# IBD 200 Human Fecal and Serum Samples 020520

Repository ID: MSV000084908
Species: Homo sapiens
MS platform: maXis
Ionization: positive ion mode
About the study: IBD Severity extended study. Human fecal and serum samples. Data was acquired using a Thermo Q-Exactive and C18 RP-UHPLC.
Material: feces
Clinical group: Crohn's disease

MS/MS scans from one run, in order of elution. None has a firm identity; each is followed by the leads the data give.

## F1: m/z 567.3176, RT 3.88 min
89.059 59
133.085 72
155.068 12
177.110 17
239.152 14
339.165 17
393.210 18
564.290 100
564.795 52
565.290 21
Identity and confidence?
Tentative composition C25H52NaO10S+. The call may need more than this one scan.
Peak assignments: 89.059 = C4H9O2+; 133.085 = C6H13O3+; 177.110 = C8H17O4+; 339.165 = C14H27O9+; 393.210 = C16H34NaO9+
Candidates for C25H52O10S [M+Na]+, with the chance of each: CCCCCCCCCCCCCOCCOCCOCCOCCOCCOCCOS(=O)(=O)O 0.28; not listed 0.72

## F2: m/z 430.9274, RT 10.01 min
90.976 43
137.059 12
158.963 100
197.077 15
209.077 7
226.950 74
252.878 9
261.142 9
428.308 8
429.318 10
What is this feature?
Likely inorganic or metal-containing ion.

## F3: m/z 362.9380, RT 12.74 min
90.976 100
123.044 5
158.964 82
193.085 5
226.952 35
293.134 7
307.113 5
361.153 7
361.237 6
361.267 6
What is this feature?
Likely inorganic or metal-containing ion.
